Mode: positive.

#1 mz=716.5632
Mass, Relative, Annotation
184.0712, 21, 
211.1987, 4, 
252.2696, 30, C17H34N+
264.2684, 100, C18H34N+
265.2747, 19, 
272.2604, 13, 
282.2821, 15, 
506.4905, 5, 
507.4897, 5, 
518.4886, 14, 
519.4971, 12, 
520.5074, 5, C34H66NO2+
536.5054, 20, C34H66NO3+
Interpretation: Tentative composition C40H78NO9+. This scan alone may not settle the call. (p = 0.73). Observed at 8.4 min.

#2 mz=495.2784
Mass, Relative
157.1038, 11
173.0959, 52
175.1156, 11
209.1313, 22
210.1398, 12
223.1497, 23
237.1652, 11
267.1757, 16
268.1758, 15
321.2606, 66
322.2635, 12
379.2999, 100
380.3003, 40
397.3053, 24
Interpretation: Tentative composition C27H43O6S+. This scan alone may not settle the call. Observed at 5.3 min.

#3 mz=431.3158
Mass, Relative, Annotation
133.1008, 21, C10H13+
145.1026, 41, 
147.1169, 29, C11H15+
149.1324, 18, C11H17+
159.1164, 23, C12H15+
199.1471, 31, 
201.1647, 18, C15H21+
213.1639, 38, C16H21+
227.1790, 25, C17H23+
255.2098, 18, C19H27+
305.2097, 34, 
367.3020, 23, 
413.3046, 100, C27H41O3+ loss of H2O
414.3099, 23, 
Interpretation: Likely CC(CCCC(CO)C(=O)O)C1CCC2C3C(O)CC4CC(O)CCC4(C)C3CC(O)C12C or a close isomer (C27H46O6, [M+H-2H2O]+). Likely class: Steroids and steroid derivatives. (p = 0.84). Observed at 5.2 min.
Structure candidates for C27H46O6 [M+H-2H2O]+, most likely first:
- CC(CCCC(CO)C(=O)O)C1CCC2C3C(O)CC4CC(O)CCC4(C)C3CC(O)C12C: 0.30
- CC(CCC(O)C(C)C(=O)O)C1CCC2C3C(O)CC4CC(O)CCC4(C)C3CC(O)C12C: 0.07
- CC(CC(O)CC(C)C1CCC2C3C(O)CC4CC(O)CCC4(C)C3CC(O)C12C)C(=O)O: 0.04
- something else: 0.59

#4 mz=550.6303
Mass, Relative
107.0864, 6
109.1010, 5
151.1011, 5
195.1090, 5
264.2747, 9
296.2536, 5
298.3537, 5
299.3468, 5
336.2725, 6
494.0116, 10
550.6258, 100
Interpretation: Tentative composition C38H80N+. This scan alone may not settle the call. Observed at 9.5 min.

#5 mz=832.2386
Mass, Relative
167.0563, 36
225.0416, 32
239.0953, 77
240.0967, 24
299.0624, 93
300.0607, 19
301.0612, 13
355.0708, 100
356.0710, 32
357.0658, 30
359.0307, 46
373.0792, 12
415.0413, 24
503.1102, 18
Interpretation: Likely siloxane background ion. (p = 0.95). Observed at 11.9 min.

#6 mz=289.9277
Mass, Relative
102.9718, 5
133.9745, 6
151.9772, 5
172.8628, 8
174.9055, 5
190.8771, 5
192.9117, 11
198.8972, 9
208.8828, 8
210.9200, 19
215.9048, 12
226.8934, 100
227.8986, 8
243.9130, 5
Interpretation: Likely inorganic or metal-containing ion. (p = 0.65). Observed at 12.7 min.

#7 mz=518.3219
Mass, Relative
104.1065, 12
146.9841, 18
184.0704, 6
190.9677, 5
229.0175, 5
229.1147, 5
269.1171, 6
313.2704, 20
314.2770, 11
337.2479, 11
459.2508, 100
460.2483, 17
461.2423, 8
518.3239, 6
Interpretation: Composition C24H50NNaO7P+; not identified further. This scan alone may not settle the call. Observed at 5.9 min.

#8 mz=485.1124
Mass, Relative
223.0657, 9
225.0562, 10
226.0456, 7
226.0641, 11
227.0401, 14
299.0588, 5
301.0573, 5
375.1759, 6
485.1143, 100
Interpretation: Tentative composition C23H21F3N2NaO3S+. This ion alone may not settle the call. (p = 0.72). Observed at 7.0 min.

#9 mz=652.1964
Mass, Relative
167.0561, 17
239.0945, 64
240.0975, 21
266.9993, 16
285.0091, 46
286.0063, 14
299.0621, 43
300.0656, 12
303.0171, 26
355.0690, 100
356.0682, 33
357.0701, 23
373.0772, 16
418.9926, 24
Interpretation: Likely siloxane background ion. (p = 0.95). Observed at 9.7 min.

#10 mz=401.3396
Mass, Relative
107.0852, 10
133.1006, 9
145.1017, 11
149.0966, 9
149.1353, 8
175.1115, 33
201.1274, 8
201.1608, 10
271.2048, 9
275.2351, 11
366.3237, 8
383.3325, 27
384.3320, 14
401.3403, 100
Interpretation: Tentative composition C27H45O2+. Observed at 8.0 min.

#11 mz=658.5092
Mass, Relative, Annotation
119.0876, 6, 
133.0865, 100, C6H13O3+
134.0896, 23, 
177.1120, 78, C8H17O4+
178.1132, 10, 
221.1350, 10, 
270.0457, 6, 
283.1777, 10, 
327.2002, 6, C14H31O8+
415.2579, 6, 
441.1942, 5, 
459.2815, 23, C20H43O11+
460.2805, 13, 
531.2751, 12, 
Interpretation: C33H72NO11+; most likely C33H68O11 as [M+NH4]+. No structure assigned. (p = 0.87). Observed at 6.8 min.
Structure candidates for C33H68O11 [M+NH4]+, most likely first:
- CCCCCCCCCCCC(C)OCCOCCOCCOCCOCCOCCOCCOCCOCCOCCO: 0.13
- C13-Alcohol-10-ethoxylate, CCCCCCCCCCCCCOCCOCCOCCOCCOCCOCCOCCOCCOCCOCCO: 0.11
- something else: 0.76

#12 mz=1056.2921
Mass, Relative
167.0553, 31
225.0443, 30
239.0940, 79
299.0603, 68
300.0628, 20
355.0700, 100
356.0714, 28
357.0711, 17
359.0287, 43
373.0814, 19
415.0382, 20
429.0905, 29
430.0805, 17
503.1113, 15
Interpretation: Likely siloxane background ion. (p = 0.95). Observed at 9.4 min.

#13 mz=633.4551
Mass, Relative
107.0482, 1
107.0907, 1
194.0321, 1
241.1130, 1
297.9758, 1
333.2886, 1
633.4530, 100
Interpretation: Tentative composition C32H66NaO10+. This ion alone may not settle the call. Observed at 7.1 min.

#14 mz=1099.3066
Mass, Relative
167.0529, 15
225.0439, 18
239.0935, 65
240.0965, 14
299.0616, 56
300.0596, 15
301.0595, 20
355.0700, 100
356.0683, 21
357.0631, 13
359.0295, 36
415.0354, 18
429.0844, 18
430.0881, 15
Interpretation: Likely siloxane background ion. (p = 0.95). Observed at 9.5 min.

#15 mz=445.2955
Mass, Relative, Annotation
155.0831, 36, 
169.1017, 20, C13H13+
171.1179, 17, 
173.0940, 17, 
183.1175, 25, C14H15+
195.1191, 17, 
197.1335, 31, C15H17+
207.1169, 17, C16H15+
209.1322, 28, C16H17+
210.1399, 21, C16H18+•
369.2424, 30, C24H33O3+ loss of C3H8O2
409.2740, 32, C27H37O3+ loss of 2 H2O
427.2860, 100, C27H39O4+ loss of H2O
428.2932, 34, C27H40O4+•
Interpretation: Tentative composition C27H41O5+. (p = 0.89). Observed at 5.1 min.

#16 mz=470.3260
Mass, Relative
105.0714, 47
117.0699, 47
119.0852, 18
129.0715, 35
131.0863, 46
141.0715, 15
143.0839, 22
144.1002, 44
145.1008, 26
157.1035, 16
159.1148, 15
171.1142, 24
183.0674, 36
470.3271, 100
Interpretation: Low-mass fragments fit 145.1008 C11H13+, 119.0852 C9H11+, 117.0699 C9H9+. Formula: undetermined. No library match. Observed at 5.9 min.

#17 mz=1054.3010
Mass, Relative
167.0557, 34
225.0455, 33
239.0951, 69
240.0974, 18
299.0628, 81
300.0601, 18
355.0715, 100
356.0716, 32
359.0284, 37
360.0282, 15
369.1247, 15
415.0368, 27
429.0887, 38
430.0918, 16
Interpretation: Likely siloxane background ion. (p = 0.95). Observed at 9.8 min.

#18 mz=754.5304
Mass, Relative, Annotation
126.0221, 11, C2H8NO3S+
159.1172, 7, C12H15+
184.0729, 18, C9H12O4+•
199.1453, 11, 
208.0648, 8, C7H14NO4S+
209.1314, 10, 
227.1419, 19, 
227.1771, 8, 
319.2421, 25, C24H31+
337.2513, 52, C24H33O+
338.2538, 11, 
462.2657, 100, 
463.2705, 27, 
464.2744, 10, 
Interpretation: C42H76NO8S+; most likely C42H75NO8S as [M+H]+. No structure assigned. (p = 0.81). Observed at 9.0 min.
Structure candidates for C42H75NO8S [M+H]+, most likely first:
- CCCCCCCCCCCCCCCC(=O)OC1CCC2(C)C(C1)CC(O)C1C2CC(O)C2(C)C(C(C)CCC(=O)NCCS(=O)(=O)O)CCC12 (in silico): 0.16
- CCCCCCCCCCCCCCCC(=O)OC1CC2CC(O)CCC2(C)C2CC(O)C3(C)C(C(C)CCC(=O)NCCS(=O)(=O)O)CCC3C12 (in silico): 0.03
- something else: 0.81

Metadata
Listed for the study as a whole: Alouatta sara, Amazona leucocephala, apteryx mantelli, Arapaima gigas
Mass spectrometer: maXis
Method: Kinetex Polar C18, qTOF maXis, positive mode
Extract: methanol, 6x diluted
Study: FB-IIN-GNPS Bile acids animal extracts 88 pos
